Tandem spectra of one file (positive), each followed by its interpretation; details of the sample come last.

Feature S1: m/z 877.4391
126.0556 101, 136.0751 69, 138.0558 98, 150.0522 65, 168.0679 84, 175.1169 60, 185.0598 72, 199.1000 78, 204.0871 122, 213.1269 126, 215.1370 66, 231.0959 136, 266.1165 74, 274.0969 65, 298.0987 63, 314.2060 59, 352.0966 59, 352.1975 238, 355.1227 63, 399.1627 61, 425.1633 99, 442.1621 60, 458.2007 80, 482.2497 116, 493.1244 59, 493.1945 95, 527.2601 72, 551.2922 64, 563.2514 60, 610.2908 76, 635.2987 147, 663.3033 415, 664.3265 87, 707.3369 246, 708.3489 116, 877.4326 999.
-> Fragments with one fitting formula: 138.0558 C7H8NO2+, 126.0556 C6H8NO2+. RT = 2.8 min

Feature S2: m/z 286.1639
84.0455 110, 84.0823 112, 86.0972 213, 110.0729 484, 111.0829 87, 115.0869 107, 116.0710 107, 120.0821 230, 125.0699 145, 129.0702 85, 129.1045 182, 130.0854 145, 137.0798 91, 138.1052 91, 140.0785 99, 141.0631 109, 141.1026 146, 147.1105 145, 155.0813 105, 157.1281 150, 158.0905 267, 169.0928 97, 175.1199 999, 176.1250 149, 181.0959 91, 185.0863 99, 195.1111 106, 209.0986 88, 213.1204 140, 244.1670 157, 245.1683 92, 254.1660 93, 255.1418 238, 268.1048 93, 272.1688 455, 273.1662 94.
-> Fragments with one fitting formula: 141.1026 C7H13N2O+, 129.0702 C10H9+, 116.0710 C5H10NO2+, 115.0869 C5H11N2O+, 86.0972 C5H12N+. Possible markers: 86.0972 (leucine or isoleucine immonium). RT = 2.5 min

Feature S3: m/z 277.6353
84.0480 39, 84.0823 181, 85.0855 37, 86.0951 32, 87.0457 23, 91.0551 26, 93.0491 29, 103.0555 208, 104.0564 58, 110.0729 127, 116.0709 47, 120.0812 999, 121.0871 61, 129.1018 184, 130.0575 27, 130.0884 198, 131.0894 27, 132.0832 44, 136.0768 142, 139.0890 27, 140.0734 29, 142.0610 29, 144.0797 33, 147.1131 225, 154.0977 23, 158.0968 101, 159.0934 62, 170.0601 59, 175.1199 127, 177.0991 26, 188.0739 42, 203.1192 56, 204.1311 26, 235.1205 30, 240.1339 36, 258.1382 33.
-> No confident match or formula. RT = 2.6 min

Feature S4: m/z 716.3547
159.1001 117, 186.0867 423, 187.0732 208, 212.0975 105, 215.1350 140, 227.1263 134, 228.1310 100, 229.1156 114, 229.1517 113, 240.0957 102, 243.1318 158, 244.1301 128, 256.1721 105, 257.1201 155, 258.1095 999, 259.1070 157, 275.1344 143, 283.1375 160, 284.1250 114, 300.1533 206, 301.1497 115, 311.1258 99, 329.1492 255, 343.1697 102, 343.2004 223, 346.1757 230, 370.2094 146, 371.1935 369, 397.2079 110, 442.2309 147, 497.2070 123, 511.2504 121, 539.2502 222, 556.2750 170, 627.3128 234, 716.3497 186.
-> Ranked ion formulas (unconfirmed): C41H54N3O4S2+ (score 0.24, explains 100%). RT = 2.9 min

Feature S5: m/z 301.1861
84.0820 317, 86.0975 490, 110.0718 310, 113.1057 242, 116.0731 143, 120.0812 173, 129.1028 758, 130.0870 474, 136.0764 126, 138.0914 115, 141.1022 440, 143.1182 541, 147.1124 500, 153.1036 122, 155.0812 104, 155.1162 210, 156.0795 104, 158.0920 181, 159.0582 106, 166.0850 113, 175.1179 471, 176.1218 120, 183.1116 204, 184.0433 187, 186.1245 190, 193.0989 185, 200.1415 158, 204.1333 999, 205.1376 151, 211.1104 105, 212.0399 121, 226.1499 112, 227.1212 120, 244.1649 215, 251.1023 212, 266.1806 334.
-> Fragments with one fitting formula: 143.1182 C7H15N2O+, 136.0764 C8H10NO+, 130.0870 C6H12NO2+, 129.1028 C6H13N2O+. Ranked ion formulas (unconfirmed): C13H25N4O4+ (score 0.14, explains 65%). RT = 2.9 min

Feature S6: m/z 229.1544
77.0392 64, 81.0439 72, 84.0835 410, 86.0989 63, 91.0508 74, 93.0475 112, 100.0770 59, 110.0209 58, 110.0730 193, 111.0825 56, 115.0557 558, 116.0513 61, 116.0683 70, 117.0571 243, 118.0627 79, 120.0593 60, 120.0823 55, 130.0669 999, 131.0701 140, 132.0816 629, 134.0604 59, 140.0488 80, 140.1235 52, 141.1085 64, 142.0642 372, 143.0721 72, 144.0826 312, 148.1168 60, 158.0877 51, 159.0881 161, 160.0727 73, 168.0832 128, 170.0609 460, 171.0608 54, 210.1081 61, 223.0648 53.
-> Not annotated. RT = 2.4 min

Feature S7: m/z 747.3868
129.1036 49, 147.1105 50, 185.1629 121, 187.0739 24 (C12H11O2+), 205.0955 39, 213.0840 24, 213.1615 163, 231.0948 23, 245.0755 32, 258.1425 38, 262.1367 193, 274.1010 63, 297.1781 39, 300.1976 41 (C8H26N7O5+), 302.1025 28, 339.1930 24, 357.2124 24, 373.1693 89, 389.0598 32, 389.1232 122, 391.1839 42, 395.1575 23, 415.1928 22, 430.1895 52, 448.2001 119, 449.2039 77, 458.2670 48, 486.2367 58 (C17H36N5O11+), 502.2099 32, 517.2215 28, 535.2377 250, 536.2375 71, 601.2792 32, 715.2599 23, 729.3705 45 (C31H53N8O12+ (H2O lost)), 747.3873 999 (C31H55N8O13+ precursor).
-> Ion formula probably C31H55N8O13+. RT = 2.3 min.
Chance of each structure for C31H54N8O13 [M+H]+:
CC(C)CC(NC(=O)C(N)C(C)C)C(=O)NC(CO)C(=O)NCC(=O)NC(CCC(=O)O)C(=O)NC(CC(=O)O)C(=O)NC(CCCCN)C(=O)O, p=0.13
CC(C)CC(NC(=O)C(N)C(C)C)C(=O)NC(CO)C(=O)NC(C)C(=O)NC(CC(=O)O)C(=O)NC(CC(=O)O)C(=O)NC(CCCCN)C(=O)O, p=0.03
other, p=0.84

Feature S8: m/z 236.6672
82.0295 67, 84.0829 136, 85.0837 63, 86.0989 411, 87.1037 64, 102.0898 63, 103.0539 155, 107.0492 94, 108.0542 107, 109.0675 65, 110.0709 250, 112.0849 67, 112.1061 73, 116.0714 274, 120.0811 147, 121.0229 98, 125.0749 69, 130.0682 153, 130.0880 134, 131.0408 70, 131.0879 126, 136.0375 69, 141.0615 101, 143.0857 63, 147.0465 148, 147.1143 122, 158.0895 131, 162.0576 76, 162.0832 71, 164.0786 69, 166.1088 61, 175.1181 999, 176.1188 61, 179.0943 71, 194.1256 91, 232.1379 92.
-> No annotation. RT = 2.8 min

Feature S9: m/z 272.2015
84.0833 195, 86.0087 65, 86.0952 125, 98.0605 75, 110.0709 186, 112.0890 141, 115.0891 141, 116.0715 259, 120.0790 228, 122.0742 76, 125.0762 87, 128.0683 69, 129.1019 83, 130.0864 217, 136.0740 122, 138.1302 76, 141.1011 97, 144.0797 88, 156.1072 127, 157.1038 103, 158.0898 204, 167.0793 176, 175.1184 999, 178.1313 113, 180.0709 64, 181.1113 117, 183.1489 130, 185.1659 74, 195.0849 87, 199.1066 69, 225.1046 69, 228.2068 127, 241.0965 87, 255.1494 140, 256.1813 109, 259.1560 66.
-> Fragments with one fitting formula: 98.0605 C5H8NO+, 86.0952 C5H12N+. RT = 2.6 min

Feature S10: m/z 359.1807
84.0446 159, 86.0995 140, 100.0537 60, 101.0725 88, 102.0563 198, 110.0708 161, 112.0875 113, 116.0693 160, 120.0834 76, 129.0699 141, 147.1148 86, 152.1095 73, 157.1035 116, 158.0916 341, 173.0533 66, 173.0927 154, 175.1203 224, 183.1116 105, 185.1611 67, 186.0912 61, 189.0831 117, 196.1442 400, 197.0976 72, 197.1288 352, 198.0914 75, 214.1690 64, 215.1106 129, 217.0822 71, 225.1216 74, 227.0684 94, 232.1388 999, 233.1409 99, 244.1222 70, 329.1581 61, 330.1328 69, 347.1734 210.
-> Neutral losses: C6H10O5 to 197.1288. Fragments with one fitting formula: 129.0699 C10H9+, 116.0693 C5H10NO2+, 84.0446 C4H6NO+. Possible markers: 84.0446 (glutamate or glutamine fragment). RT = 2.1 min

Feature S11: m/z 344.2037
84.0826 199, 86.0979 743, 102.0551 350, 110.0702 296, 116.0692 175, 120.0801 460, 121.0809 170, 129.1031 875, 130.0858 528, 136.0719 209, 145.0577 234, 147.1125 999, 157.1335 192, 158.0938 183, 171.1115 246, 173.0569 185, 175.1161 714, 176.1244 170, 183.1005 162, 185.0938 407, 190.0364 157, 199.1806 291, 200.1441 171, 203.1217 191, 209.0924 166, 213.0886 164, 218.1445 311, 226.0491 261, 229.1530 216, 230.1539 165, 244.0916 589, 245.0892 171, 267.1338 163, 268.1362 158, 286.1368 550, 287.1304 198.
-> Fragments with one fitting formula: 129.1031 C6H13N2O+, 116.0692 C5H10NO2+, 102.0551 C4H8NO2+. RT = 2.7 min

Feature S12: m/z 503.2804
86.0971 305 (C5H12N+), 102.0553 144 (C4H8NO2+), 139.0871 158 (C7H11N2O+), 140.0698 640 (C7H10NO2+), 145.0959 124 (C6H13N2O2+), 157.0975 283 (C7H13N2O2+), 157.1341 256 (C8H17N2O+), 167.0804 216 (C8H11N2O2+), 168.0655 152 (C8H10NO3+), 168.0793 172 (C12H10N+), 173.0914 280 (C7H13N2O3+), 175.1201 121, 184.1063 745, 185.0915 687 (C8H13N2O3+), 194.0922 385 (C9H12N3O2+), 195.0748 583, 197.1268 146, 199.0972 116, 201.0866 115, 202.1169 377, 203.1364 557, 212.1018 999 (C9H14N3O3+), 213.0863 327, 220.1079 135 (C11H14N3O2+), 226.0801 127, 230.1113 731, 238.1211 165 (C16H16NO+), 240.0959 172, 257.1146 120, 265.1273 268, 266.1096 290 (C7H16N5O6+), 283.1375 576, 284.1504 148 (C14H22NO5+), 301.1467 373 (C7H21N6O7+), 396.2238 117 (C18H30N5O5+ (C3H9NO3 lost)), 485.2852 178.
-> Ion C21H39N6O8+, likely [M+H]+ of C21H38N6O8; structure open. Class: Carboxylic acids and derivatives. RT = 2.6 min.
Chance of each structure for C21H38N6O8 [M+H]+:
CC(C)CC(NC(=O)C(C)NC(=O)C(NC(=O)C(N)CCC(N)=O)C(C)O)C(=O)NC(C)C(=O)O (in silico), p=0.13
other, p=0.87

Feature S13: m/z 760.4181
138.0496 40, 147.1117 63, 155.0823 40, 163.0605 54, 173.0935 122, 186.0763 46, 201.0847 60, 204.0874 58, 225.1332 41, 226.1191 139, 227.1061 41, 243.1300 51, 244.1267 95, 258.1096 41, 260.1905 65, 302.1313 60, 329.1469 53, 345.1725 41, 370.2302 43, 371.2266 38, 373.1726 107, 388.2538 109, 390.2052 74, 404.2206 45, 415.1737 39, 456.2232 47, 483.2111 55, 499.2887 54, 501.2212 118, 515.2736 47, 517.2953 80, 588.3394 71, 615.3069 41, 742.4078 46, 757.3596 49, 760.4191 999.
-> Neutral losses: H2O to 742.4078. Fragments with one fitting formula: 147.1117 C6H15N2O2+. RT = 2.5 min

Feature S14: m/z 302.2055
80.1061 40, 82.0495 36, 84.0807 78 (C5H10N+), 86.0968 999 (C5H12N+), 87.1010 183, 91.0568 56, 92.0572 41, 95.0606 85 (C5H7N2+), 102.0539 58 (C4H8NO2+), 103.0546 53 (C8H7+ (C6H21N3O4 lost)), 110.0719 215 (C5H8N3+ (C9H20O4 lost)), 110.0988 36, 116.0694 104 (C5H10NO2+ (C9H18N2O2 lost)), 118.0664 38, 120.0714 35, 120.0889 34, 129.1032 82 (C6H13N2O+ (C8H15NO3 lost)), 130.0885 61, 136.0749 40 (C8H10NO+ (C6H18N2O3 lost)), 141.0648 62 (C6H9N2O2+ (C8H19NO2 lost)), 141.0981 66, 142.0682 48, 143.0748 38, 147.1095 38, 156.0752 43 (C6H10N3O2+ (C8H18O2 lost)), 157.1324 328 (C8H17N2O+ (C6H11NO3 lost)), 158.1049 33, 158.1351 74, 162.0521 70, 170.0612 36, 173.1255 65, 183.1487 35, 196.1415 40, 210.0939 35, 224.1057 39, 231.1701 39.
-> Ion formula probably C14H28N3O4+. This scan alone may not settle the call. RT = 3.0 min.
Chance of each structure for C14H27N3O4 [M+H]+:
Leu-Ala-Val, CC(C)CC(N)C(=O)NC(C)C(=O)NC(C(=O)O)C(C)C, p=0.25
Ile-Ala-Val, CCC(C)C(N)C(=O)NC(C)C(=O)NC(C(=O)O)C(C)C, p=0.09
Ala-Ile-Val, CCC(C)C(NC(=O)C(C)N)C(=O)NC(C(=O)O)C(C)C, p=0.05
Ala-Leu-Val, CC(C)CC(NC(=O)C(C)N)C(=O)NC(C(=O)O)C(C)C, p=0.04
other, p=0.57

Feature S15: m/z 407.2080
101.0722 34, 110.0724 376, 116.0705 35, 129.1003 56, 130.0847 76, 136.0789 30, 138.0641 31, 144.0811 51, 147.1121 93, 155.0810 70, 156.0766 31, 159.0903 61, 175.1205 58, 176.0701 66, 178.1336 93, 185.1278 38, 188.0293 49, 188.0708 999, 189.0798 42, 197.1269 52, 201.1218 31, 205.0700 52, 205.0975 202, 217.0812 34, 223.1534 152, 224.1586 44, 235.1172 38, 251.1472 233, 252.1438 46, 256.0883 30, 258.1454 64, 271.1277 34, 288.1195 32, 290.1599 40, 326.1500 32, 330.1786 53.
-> Fragments with one fitting formula: 147.1121 C6H15N2O2+, 144.0811 C10H10N+. RT = 2.4 min

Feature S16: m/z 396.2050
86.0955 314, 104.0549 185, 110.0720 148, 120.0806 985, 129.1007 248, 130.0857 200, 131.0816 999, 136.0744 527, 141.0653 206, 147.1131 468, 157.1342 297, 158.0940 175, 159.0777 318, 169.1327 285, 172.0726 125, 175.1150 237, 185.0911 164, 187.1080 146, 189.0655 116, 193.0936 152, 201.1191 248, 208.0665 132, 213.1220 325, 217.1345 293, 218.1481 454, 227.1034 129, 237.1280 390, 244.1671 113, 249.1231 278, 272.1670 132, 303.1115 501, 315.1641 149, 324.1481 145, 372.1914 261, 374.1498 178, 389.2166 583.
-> Fragments with one fitting formula: 157.1342 C8H17N2O+, 86.0955 C5H12N+. Possible markers: 86.0955 (leucine or isoleucine immonium). RT = 2.7 min

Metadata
Species: Mus musculus
Instrument: maXis
Sample: treatment: gavage of Glycocholic acid; method: C18 reverse phase, ESI positive, maXis Impact HD; background: antibiotic treated (ampicillin, vancomycin, neomycin, metronidazole); material: ileum; health: healthy; extract: methanol-water (7:3)
Title: Antibiotic Mice All Tissue
MassIVE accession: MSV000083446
